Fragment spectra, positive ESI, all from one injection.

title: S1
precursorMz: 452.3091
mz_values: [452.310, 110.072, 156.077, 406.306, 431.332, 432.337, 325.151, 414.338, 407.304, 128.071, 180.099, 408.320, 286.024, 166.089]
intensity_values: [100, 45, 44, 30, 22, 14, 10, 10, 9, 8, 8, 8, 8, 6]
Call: Ion C24H42N3O5+, likely [M+H]+ of C24H41N3O5; structure open. This scan alone may not settle the call. Observed at 5.6 min.
Assigned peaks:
  452.310 C24H42N3O5+ precursor
  408.320 C23H42N3O3+ loss of CO2
  406.306 C23H40N3O3+ loss of CH2O2
  156.077 C6H10N3O2+
  128.071 C6H10NO2+
  110.072 C5H8N3+

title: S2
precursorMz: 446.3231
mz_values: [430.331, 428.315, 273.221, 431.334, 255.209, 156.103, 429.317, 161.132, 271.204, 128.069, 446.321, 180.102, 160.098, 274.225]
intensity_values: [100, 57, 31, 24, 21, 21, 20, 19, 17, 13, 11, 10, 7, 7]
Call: Ion formula C27H44NO4+; adduct and structure open. Class: Steroids and steroid derivatives. Observed at 5.6 min.
Assigned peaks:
  428.315 C27H42NO3+ loss of H2O
  273.221 C19H29O+
  271.204 C19H27O+
  255.209 C19H27+
  180.102 C10H14NO2+
  161.132 C12H17+
  156.103 C8H14NO2+

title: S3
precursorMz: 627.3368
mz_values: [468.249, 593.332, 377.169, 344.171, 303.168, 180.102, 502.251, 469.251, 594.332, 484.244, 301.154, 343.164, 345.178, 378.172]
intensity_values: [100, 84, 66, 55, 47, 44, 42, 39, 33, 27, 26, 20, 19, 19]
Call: Ion C33H47N4O8+, likely [M+H]+ of C33H46N4O8; structure open. Observed at 5.7 min.
Assigned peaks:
  484.244 C26H34N3O6+
  468.249 C26H34N3O5+
  345.178 C14H25N4O6+
  344.171 C16H26NO7+
  343.164 C19H23N2O4+
  301.154 C17H21N2O3+
  180.102 C10H14NO2+

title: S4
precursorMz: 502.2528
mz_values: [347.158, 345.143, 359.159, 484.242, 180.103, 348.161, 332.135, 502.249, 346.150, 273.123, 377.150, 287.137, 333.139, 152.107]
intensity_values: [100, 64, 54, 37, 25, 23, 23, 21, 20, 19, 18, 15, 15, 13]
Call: Ion C26H36N3O7+, likely [M+H]+ of C26H35N3O7; structure open. This scan alone may not settle the call. Observed at 5.7 min.
Assigned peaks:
  502.249 C26H36N3O7+ precursor
  484.242 C26H34N3O6+ loss of H2O
  359.159 C19H23N2O5+
  346.150 C18H22N2O5+•
  345.143 C18H21N2O5+
  287.137 C13H21NO6+•
  273.123 C15H17N2O3+
  180.103 C10H14NO2+
  152.107 C9H14NO+

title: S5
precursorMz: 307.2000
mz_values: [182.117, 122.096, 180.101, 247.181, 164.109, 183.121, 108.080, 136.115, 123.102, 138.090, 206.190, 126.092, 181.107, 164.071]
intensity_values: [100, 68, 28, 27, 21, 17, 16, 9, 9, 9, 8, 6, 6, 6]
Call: Tentative composition C17H27N2O3+. Observed at 5.7 min.
Assigned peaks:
  247.181 C15H23N2O+ loss of C2H4O2
  206.190 C14H24N+
  182.117 C10H16NO2+
  180.101 C10H14NO2+
  164.071 C9H10NO2+
  122.096 C8H12N+
  108.080 C7H10N+

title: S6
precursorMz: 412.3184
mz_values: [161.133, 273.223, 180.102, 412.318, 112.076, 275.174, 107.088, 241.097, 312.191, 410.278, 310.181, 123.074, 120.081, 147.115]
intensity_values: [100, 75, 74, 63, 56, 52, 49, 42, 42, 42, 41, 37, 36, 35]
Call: Tentative composition C27H42NO2+. This scan alone may not settle the call. Some main peaks are unassigned, so the spectrum may be mixed. Observed at 5.8 min.

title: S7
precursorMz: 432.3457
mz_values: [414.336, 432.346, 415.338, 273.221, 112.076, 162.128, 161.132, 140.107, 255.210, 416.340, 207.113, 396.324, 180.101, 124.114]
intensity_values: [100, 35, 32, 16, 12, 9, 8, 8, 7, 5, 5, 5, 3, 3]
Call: [M+H]+ of C27H45NO3; a weak lead is CC1CNC2C(C)C3C(CC4C5CCC6CC(O)CCC6(C)C5CCC43C)OC2(O)C1 or something close to it. Class: Steroids and steroid derivatives. Observed at 5.8 min.
Structure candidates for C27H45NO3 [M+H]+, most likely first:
  CC1CNC2C(C)C3C(CC4C5CCC6CC(O)CCC6(C)C5CCC43C)OC2(O)C1 0.32
  CC1CNC2(CC1O)OC1CC3C4CCC5CC(O)CCC5(C)C4CCC3(C)C1C2C 0.06
  Peimine, CC1CCC2N(C1)CC1C3CC4C(CC(O)C5CC(O)CCC54C)C3CCC1C2(C)O 0.03
  other 0.59
Assigned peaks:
  432.346 C27H46NO3+ precursor
  414.336 C27H44NO2+ loss of H2O
  396.324 C27H42NO+ loss of 2 H2O
  273.221 C19H29O+
  255.210 C19H27+
  162.128 C11H16N+
  161.132 C12H17+
  140.107 C8H14NO+
  112.076 C6H10NO+

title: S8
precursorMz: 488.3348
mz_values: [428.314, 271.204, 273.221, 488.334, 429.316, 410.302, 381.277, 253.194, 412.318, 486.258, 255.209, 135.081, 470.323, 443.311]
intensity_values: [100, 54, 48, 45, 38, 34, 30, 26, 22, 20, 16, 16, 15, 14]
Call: [M+H]+ of C29H45NO5; a weak lead is CC(=O)OC1CCC2(C)C(CCC3C2CCC2(C)C3CC3OC4(OCC(C)CC4=NO)C(C)C32)C1 or something close to it. Observed at 5.9 min.
Structure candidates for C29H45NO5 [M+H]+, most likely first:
  CC(=O)OC1CCC2(C)C(CCC3C2CCC2(C)C3CC3OC4(OCC(C)CC4=NO)C(C)C32)C1 0.10
  CC(=O)OC1CCC2(C)C(CCC3C2CCC2(C)C3CC3OC4(CC(C)CO4)C(=NO)C(C)C32)C1 0.04
  other 0.86
Assigned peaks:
  488.334 C29H46NO5+ precursor
  428.314 C27H42NO3+ loss of C2H4O2
  410.302 C24H42O5+•
  381.277 C26H37O2+
  273.221 C19H29O+
  253.194 C19H25+
  135.081 C9H11O+

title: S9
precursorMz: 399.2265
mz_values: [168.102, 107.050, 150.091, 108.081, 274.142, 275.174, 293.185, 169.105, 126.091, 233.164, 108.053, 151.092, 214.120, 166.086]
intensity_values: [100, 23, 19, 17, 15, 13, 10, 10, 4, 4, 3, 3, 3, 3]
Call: Ion C23H31N2O4+, likely [M+H]+ of C23H30N2O4; structure open. Observed at 5.9 min.
Assigned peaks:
  293.185 C16H25N2O3+
  275.174 C16H23N2O2+
  274.142 C16H20NO3+
  168.102 C9H14NO2+
  150.091 C9H12NO+
  108.081 C7H10N+

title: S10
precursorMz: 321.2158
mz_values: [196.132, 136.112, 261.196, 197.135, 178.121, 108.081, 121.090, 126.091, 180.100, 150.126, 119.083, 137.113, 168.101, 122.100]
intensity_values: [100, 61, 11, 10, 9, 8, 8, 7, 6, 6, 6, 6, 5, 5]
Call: Tentative composition C18H29N2O3+. Observed at 5.9 min.
Assigned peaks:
  261.196 C16H25N2O+ loss of C2H4O2
  196.132 C11H18NO2+
  136.112 C9H14N+
  126.091 C7H12NO+
  108.081 C7H10N+

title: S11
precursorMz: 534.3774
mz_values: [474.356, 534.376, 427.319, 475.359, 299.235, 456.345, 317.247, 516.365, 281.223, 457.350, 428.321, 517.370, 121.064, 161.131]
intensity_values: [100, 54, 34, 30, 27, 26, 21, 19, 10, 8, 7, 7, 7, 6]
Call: Ion C31H52NO6+, likely [M+H]+ of C31H51NO6; structure open. Observed at 6.0 min.
Assigned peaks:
  534.376 C31H52NO6+ precursor
  516.365 C31H50NO5+ loss of H2O
  474.356 C29H48NO4+ loss of C2H4O2
  456.345 C29H46NO3+ loss of C2H6O3
  427.319 C28H43O3+
  317.247 C21H33O2+
  299.235 C21H31O+
  121.064 C8H9O+

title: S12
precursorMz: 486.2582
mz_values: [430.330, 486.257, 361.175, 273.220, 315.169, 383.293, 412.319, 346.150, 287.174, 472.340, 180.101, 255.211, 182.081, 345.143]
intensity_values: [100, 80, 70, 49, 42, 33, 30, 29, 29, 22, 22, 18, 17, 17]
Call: Ion C26H36N3O6+, likely [M+H]+ of C26H35N3O6; structure open. This scan alone may not settle the call. Observed at 6.0 min.
Assigned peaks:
  486.257 C26H36N3O6+ precursor
  361.175 C19H25N2O5+
  346.150 C18H22N2O5+•
  345.143 C18H21N2O5+
  315.169 C18H23N2O3+
  287.174 C17H23N2O2+
  273.220 C19H29O+
  255.211 C19H27+
  182.081 C9H12NO3+
  180.101 C10H14NO2+

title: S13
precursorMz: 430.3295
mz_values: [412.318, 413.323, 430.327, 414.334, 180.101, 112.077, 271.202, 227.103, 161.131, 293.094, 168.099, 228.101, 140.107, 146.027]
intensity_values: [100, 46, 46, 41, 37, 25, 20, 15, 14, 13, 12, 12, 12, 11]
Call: Tentative composition C27H44NO3+. Observed at 6.0 min.

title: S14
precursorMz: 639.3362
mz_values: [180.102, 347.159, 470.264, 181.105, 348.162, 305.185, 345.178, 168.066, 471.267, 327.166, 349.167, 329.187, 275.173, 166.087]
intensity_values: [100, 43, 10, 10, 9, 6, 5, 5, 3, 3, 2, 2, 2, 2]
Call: Ion C34H47N4O8+, likely [M+H]+ of C34H46N4O8; structure open. Class: Tetrapyrroles and derivatives. Observed at 6.1 min.
Assigned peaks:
  470.264 C26H36N3O5+
  347.159 C18H23N2O5+
  345.178 C14H25N4O6+
  305.185 C17H25N2O3+
  180.102 C10H14NO2+
  168.066 C8H10NO3+

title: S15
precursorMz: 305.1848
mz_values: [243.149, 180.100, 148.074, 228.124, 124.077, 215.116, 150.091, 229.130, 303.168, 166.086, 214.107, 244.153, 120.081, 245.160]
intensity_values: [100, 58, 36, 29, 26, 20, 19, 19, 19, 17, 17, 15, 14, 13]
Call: Tentative composition C17H25N2O3+. This scan alone may not settle the call. Observed at 6.2 min.

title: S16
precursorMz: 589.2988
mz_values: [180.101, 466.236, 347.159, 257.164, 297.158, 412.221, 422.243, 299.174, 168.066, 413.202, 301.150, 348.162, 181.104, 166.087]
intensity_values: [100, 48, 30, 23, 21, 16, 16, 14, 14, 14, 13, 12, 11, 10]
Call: Ion C33H41N4O6+, likely [M+H]+ of C33H40N4O6; structure open. Class: Tetrapyrroles and derivatives. Observed at 6.3 min.
Structure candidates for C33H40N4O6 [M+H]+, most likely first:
  C=CC1=C(C)C(CC2=NC(=Cc3[nH]c(CC4NC(=O)C(C)=C4CC)c(C)c3CCC(=O)O)C(CCC(=O)O)=C2C)NC1=O 0.30
  C=CC1=C(C)C(=O)NC1Cc1[nH]c(Cc2[nH]c3c(c2C)C(=O)CC3=C2NC(C(=O)O)C(C)C2CCC(=O)O)c(CC)c1C 0.03
  other 0.67
Assigned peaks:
  422.243 C25H32N3O3+
  413.202 C30H25N2+
  412.221 C23H30N3O4+
  347.159 C18H23N2O5+
  301.150 C12H21N4O5+
  299.174 C18H23N2O2+
  297.158 C18H21N2O2+
  257.164 C16H21N2O+
  180.101 C10H14NO2+
  168.066 C8H10NO3+
  166.087 C9H12NO2+

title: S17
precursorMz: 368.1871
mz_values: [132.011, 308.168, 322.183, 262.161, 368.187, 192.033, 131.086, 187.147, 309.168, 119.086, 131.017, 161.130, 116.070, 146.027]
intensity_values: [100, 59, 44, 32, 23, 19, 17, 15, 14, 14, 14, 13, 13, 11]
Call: Ion C19H30NO4S+, likely [M+H]+ of C19H29NO4S; structure open. Observed at 6.4 min.
Assigned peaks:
  368.187 C19H30NO4S+ precursor
  322.183 C18H28NO2S+ loss of CH2O2
  308.168 C17H26NO2S+ loss of C2H4O2
  262.161 C16H24NS+
  192.033 C6H10NO4S+
  146.027 C5H8NO2S+
  132.011 C4H6NO2S+
  131.086 C10H11+
  119.086 C9H11+
  116.070 C5H10NO2+

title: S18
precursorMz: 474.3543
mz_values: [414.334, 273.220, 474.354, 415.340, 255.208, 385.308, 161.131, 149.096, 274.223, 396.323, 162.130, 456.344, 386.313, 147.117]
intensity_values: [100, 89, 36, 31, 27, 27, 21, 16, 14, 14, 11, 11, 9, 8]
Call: Mass differences fit H2O to 456.344, C2H4O2 to 414.334. Fragments with one fitting formula: 147.117 C11H15+. No formula scored well. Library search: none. Observed at 6.5 min.

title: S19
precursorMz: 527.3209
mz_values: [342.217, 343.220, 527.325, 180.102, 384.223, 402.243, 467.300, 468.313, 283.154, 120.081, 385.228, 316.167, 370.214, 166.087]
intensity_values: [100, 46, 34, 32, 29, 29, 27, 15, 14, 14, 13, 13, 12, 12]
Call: Tentative composition C29H43N4O5+. This scan alone may not settle the call. Observed at 6.5 min.
Assigned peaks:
  527.325 C29H43N4O5+ precursor
  467.300 C27H39N4O3+ loss of C2H4O2
  402.243 C27H32NO2+
  342.217 C20H28N3O2+
  180.102 C10H14NO2+
  166.087 C9H12NO2+
  120.081 C8H10N+

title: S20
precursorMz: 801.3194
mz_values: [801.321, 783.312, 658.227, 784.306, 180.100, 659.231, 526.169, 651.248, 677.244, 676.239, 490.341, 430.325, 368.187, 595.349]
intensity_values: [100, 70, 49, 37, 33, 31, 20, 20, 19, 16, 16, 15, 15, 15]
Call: Tentative composition C42H46N6NaO9+. Observed at 6.6 min.
Assigned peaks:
  801.321 C42H46N6NaO9+ precursor
  783.312 C42H44N6NaO8+ loss of H2O
  677.244 C37H38N2NaO9+

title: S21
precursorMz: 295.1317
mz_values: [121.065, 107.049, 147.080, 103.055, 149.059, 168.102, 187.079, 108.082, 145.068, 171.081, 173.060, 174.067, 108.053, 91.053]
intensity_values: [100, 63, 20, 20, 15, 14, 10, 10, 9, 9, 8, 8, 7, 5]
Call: Ion C19H19O3+, likely [M+H]+ of C19H18O3; structure open. Observed at 6.6 min.
Assigned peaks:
  173.060 C11H9O2+
  171.081 C12H11O+
  149.059 C9H9O2+
  147.080 C10H11O+
  121.065 C8H9O+
  107.049 C7H7O+
  103.055 C8H7+

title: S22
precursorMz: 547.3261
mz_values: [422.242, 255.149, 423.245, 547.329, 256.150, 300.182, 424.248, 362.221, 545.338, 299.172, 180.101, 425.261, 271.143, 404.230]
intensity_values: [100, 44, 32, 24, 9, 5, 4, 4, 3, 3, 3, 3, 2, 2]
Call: Ion C32H43N4O4+, likely [M+H]+ of C32H42N4O4; structure open. Class: Tetrapyrroles and derivatives. Observed at 6.6 min.
Assigned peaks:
  547.329 C32H43N4O4+ precursor
  422.242 C25H32N3O3+
  255.149 C16H19N2O+

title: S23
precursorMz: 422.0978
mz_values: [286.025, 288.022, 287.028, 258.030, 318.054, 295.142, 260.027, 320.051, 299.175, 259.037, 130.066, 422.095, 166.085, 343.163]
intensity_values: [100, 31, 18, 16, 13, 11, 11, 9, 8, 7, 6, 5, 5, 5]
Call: Likely O-Des[2-aminoethyl]-O-carboxymethyl dehydroamlodipine, CCOC(=O)c1c(COCC(=O)O)nc(C)c(C(=O)OC)c1-c1ccccc1Cl (C20H20ClNO7, [M+H]+). Class: Benzene and substituted derivatives. Observed at 6.7 min.
Structure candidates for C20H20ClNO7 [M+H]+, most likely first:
  O-Des[2-aminoethyl]-O-carboxymethyl dehydroamlodipine, CCOC(=O)c1c(COCC(=O)O)nc(C)c(C(=O)OC)c1-c1ccccc1Cl 0.84
  other 0.16
Assigned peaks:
  320.051 C12H15ClNO7+
  318.054 C16H13ClNO4+
  286.025 C15H9ClNO3+
  259.037 C11H12ClO5+
  258.030 C14H9ClNO2+
  166.085 C9H12NO2+
  130.066 C9H8N+

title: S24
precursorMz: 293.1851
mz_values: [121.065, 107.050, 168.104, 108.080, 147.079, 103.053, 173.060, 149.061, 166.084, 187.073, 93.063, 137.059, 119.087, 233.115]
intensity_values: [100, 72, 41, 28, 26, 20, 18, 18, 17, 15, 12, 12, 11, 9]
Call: Ion C16H25N2O3+, likely [M+H]+ of C16H24N2O3; structure open. Observed at 6.7 min.
Assigned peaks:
  137.059 C8H9O2+
  121.065 C8H9O+
  108.080 C7H10N+
  107.050 C7H7O+

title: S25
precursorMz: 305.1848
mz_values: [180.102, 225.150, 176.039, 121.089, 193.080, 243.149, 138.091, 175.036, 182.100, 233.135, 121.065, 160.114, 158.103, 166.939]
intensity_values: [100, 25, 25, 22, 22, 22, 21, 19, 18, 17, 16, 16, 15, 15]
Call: Tentative composition C17H25N2O3+. Some main peaks are unassigned, so the spectrum may be mixed. Observed at 6.7 min.

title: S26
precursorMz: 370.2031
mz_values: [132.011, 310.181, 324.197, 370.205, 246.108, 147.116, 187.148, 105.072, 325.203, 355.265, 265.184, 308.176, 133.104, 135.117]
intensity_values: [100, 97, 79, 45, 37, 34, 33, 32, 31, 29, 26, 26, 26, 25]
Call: Tentative composition C19H32NO4S+. This scan alone may not settle the call. Observed at 6.9 min.

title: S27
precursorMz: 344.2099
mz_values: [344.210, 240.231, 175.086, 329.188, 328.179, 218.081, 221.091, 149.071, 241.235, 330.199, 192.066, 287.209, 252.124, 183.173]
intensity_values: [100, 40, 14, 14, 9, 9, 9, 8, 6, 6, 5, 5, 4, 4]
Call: Ion C23H26N3+, likely [M+H]+ of C23H25N3; structure open. Observed at 6.9 min.

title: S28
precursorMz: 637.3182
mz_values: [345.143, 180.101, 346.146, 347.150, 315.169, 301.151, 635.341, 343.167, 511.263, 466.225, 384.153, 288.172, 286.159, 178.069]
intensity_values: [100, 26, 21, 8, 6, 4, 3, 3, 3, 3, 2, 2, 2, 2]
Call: Tentative composition C34H45N4O8+. Observed at 6.9 min.
Assigned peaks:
  345.143 C18H21N2O5+
  315.169 C18H23N2O3+
  301.151 C12H21N4O5+
  180.101 C10H14NO2+

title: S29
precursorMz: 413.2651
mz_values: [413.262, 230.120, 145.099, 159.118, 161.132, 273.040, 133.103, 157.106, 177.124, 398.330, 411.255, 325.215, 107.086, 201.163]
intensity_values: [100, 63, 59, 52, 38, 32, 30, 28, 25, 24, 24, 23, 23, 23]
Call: Fragments with one fitting formula: 161.132 C12H17+, 107.086 C8H11+. No formula scored well. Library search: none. Observed at 7.0 min.

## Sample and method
Source: Homo sapiens
Mass spectrometer: maXis
Method: aqueous extract, maXis
Material: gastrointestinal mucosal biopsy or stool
Title: Human dataset
